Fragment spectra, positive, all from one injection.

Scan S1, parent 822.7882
- 50-100%: 133.0857; 523.5075 [C34H67O3+]; 549.5234 [C36H69O3+]; 563.5391 [C37H71O3+]
- 15-50%: 89.0594; 177.1121; 535.5063 [C35H67O3+]; 551.5392 [C36H71O3+]; 577.5157
- 4-15%: 207.1801
Annotation: Best ion formula, uncertain: C52H104NO5+. The spectrum may be mixed. Eluted at 13.3 min. Energy setting: 35.

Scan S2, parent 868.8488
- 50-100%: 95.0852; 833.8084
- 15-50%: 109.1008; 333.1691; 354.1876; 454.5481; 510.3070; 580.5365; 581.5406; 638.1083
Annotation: Low-mass fragments fit 109.1008 C8H13+, 95.0852 C7H11+. Eluted at 13.3 min. Energy setting: 35.

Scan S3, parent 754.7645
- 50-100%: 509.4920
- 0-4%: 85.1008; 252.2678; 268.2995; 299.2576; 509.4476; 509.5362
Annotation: Tentative formulas, best first: C48H100NO4+, score 0.14. Eluted at 13.4 min. Energy setting: 35.

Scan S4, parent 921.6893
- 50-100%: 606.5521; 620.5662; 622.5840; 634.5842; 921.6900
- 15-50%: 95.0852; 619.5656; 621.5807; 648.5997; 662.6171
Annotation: Low-mass fragments fit 95.0852 C7H11+. The spectrum may be mixed. Eluted at 14.0 min. Energy setting: 35.

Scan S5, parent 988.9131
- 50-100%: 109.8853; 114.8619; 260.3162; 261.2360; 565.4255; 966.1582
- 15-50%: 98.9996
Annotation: Best ion formula, uncertain: C63H120NO6+. What was isolated is the M+2 isotope of that ion. Eluted at 13.7 min. Energy setting: 35.

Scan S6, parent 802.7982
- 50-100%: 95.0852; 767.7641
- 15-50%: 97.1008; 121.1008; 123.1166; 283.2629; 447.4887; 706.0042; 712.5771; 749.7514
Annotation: Low-mass fragments fit 123.1166 C9H15+, 121.1008 C9H13+, 97.1008 C7H13+, 95.0852 C7H11+. Eluted at 13.1 min. Energy setting: 35.

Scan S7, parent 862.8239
- 50-100%: 563.5024 [C36H67O4+]; 577.5169 [C37H69O4+]; 589.5184
- 4-15%: 95.0853 [C7H11+]; 97.1008 [C7H13+]; 109.1007 [C8H13+]; 133.0853; 214.0041; 245.9336; 313.8749
Annotation: Best ion formula, uncertain: C55H108NO5+. The spectrum may be mixed. Eluted at 13.1 min. Energy setting: 35.

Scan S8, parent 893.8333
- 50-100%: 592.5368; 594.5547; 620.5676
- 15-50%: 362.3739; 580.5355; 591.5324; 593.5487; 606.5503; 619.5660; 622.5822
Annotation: Ion formula C56H110NO6+; adduct and structure open. What was isolated is the M+1 isotope of that ion. Eluted at 13.7 min. Energy setting: 35.

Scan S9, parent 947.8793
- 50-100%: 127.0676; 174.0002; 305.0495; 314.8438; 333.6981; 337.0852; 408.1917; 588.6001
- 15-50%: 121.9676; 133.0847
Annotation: Best ion formula, uncertain: C60H116NO6+. What was isolated is the M+1 isotope of that ion. Eluted at 13.5 min. Energy setting: 35.

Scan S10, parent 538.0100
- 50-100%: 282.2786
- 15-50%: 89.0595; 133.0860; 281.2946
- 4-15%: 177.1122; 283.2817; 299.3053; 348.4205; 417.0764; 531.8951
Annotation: Low-mass fragments fit 89.0595 C4H9O2+. Often a marker: 89.0595 (polyethylene glycol unit); isomers are possible. Eluted at 13.2 min. Energy setting: 35.

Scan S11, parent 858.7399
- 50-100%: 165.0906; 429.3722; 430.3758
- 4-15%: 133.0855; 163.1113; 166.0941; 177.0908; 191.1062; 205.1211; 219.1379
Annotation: Low-mass fragments fit 165.0906 C10H13O2+, 163.1113 C11H15O+. The spectrum may be mixed. Eluted at 13.8 min. Energy setting: 35.

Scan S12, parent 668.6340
- 50-100%: 89.0594; 369.3518 [C27H45+]
- 15-50%: 133.0856; 147.1166 [C11H15+]; 177.1117
- 4-15%: 81.0697 [C6H9+]; 87.0437 [C4H7O2+]; 109.1007 [C8H13+]; 135.1166 [C10H15+]; 161.1321 [C12H17+]
Annotation: Probably CE 18:1, C45H78O2, as [M+NH4]+. Confidence 0.75. The spectrum may be mixed. Eluted at 13.5 min. Energy setting: 35.

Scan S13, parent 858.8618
- 50-100%: 429.3724 [C29H49O2+]; 430.3757
- 15-50%: 95.0853 [C7H11+]; 109.1008 [C8H13+]; 123.1165 [C9H15+]; 133.0856; 165.0908 [C10H13O2+]; 787.8080; 805.8159 [C57H105O+ (2 H2O + NH3 lost)]; 823.8219 [C57H107O2+ (H2O + NH3 lost)]
Annotation: Best ion formula, uncertain: C57H112NO3+. Confidence 0.59. The spectrum may be mixed. Eluted at 14.0 min. Energy setting: 35.

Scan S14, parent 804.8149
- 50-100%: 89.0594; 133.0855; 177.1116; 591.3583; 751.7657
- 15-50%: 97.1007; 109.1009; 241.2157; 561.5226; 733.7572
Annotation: Low-mass fragments fit 109.1009 C8H13+, 97.1007 C7H13+, 89.0594 C4H9O2+. Often a marker: 89.0594 (polyethylene glycol unit); isomers are possible. The spectrum may be mixed. Eluted at 13.6 min. Energy setting: 35.

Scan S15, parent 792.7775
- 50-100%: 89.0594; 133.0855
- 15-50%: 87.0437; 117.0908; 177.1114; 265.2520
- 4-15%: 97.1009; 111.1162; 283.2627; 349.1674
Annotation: Low-mass fragments fit 117.0908 C6H13O2+, 111.1162 C8H15+, 97.1009 C7H13+, 89.0594 C4H9O2+, 87.0437 C4H7O2+. Often a marker: 89.0594 (polyethylene glycol unit); isomers are possible. The spectrum may be mixed. Eluted at 13.8 min. Energy setting: 35.

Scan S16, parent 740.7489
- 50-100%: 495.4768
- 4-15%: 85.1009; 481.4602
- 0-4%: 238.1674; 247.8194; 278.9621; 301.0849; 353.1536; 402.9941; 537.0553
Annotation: Tentative formulas, best first: C47H98NO4+, score 0.08. Eluted at 13.3 min. Energy setting: 35.

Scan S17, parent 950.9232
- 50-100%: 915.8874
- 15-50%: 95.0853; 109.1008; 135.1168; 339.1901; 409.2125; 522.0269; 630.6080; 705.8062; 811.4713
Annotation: Mass differences fit H2O + NH3 to 915.8874. Low-mass fragments fit 135.1168 C10H15+, 109.1008 C8H13+, 95.0853 C7H11+. Eluted at 14.2 min. Energy setting: 35.

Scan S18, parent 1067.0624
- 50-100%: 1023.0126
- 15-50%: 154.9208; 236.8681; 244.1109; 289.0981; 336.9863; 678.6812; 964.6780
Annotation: Best ion formula, uncertain: C48H27O29+. Much of the strong signal is not assigned to this ion. Eluted at 13.4 min. Energy setting: 35.

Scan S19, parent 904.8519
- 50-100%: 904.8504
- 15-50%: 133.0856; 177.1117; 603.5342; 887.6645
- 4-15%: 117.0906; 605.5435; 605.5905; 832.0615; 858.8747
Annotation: Low-mass fragments fit 117.0906 C6H13O2+. The spectrum may be mixed. Eluted at 14.2 min. Energy setting: 35.

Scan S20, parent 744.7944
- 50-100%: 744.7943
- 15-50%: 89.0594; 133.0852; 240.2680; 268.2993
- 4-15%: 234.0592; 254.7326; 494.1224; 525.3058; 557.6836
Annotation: Low-mass fragments fit 89.0594 C4H9O2+. Often a marker: 89.0594 (polyethylene glycol unit); isomers are possible. The spectrum may be mixed. Eluted at 14.1 min. Energy setting: 35.

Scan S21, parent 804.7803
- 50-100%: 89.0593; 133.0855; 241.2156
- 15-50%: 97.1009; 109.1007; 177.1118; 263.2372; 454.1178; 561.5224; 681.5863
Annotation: Low-mass fragments fit 109.1007 C8H13+, 97.1009 C7H13+, 89.0593 C4H9O2+. Often a marker: 89.0593 (polyethylene glycol unit); isomers are possible. The spectrum may be mixed. Eluted at 13.5 min. Energy setting: 35.

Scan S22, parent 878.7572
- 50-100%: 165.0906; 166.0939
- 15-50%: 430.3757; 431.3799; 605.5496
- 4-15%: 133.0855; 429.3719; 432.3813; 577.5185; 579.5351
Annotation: Low-mass fragments fit 165.0906 C10H13O2+. The spectrum may be mixed. Eluted at 13.7 min. Energy setting: 35.

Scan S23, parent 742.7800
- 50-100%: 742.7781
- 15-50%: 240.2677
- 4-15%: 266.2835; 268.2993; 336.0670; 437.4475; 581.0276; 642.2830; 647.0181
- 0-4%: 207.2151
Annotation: Tentative formulas, best first: C51H100NO+, score 0.45. Eluted at 13.6 min. Energy setting: 35.

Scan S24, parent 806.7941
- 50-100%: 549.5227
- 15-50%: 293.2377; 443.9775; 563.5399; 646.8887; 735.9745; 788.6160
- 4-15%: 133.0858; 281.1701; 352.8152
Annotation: Unassigned. Eluted at 13.8 min. Energy setting: 35.

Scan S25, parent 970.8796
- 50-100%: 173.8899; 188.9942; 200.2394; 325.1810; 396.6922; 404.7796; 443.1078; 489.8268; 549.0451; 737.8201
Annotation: Best ion formula, uncertain: C62H116NO6+. Much of the strong signal is not assigned to this ion. Eluted at 13.5 min. Energy setting: 35.

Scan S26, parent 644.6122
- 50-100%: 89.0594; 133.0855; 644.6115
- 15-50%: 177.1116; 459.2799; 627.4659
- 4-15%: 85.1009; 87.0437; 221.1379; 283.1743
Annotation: Low-mass fragments fit 89.0594 C4H9O2+, 87.0437 C4H7O2+, 85.1009 C6H13+. Often a marker: 89.0594 (polyethylene glycol unit); isomers are possible. The spectrum may be mixed. Eluted at 13.6 min. Energy setting: 35.

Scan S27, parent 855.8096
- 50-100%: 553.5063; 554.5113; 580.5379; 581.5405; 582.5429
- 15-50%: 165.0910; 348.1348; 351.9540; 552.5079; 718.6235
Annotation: Low-mass fragments fit 165.0910 C10H13O2+. The spectrum may be mixed. Eluted at 13.4 min. Energy setting: 35.

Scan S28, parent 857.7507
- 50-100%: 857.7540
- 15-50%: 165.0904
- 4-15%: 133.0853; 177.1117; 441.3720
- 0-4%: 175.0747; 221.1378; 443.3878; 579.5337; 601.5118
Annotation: Unassigned. The spectrum may be mixed. Eluted at 13.4 min. Energy setting: 35.

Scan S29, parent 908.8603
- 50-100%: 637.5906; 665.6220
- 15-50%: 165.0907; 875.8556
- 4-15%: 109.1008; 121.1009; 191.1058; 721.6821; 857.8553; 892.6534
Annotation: Low-mass fragments fit 165.0907 C10H13O2+, 121.1009 C9H13+, 109.1008 C8H13+. Eluted at 14.0 min. Energy setting: 35.

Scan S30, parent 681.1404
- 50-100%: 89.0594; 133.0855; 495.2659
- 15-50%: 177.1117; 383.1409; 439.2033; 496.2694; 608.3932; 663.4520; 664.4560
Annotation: Low-mass fragments fit 89.0594 C4H9O2+. Often a marker: 89.0594 (polyethylene glycol unit); isomers are possible. The spectrum may be mixed. Eluted at 13.1 min. Energy setting: 35.

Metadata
Sample origin: Homo sapiens
Instrument: Obitrap ID-X Tribrid
Clinical group: deceased body donor
Material: tibial bone
Time: 219 days post-mortem
Method: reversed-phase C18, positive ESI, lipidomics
Decomposition stage: Skeletonised
Project: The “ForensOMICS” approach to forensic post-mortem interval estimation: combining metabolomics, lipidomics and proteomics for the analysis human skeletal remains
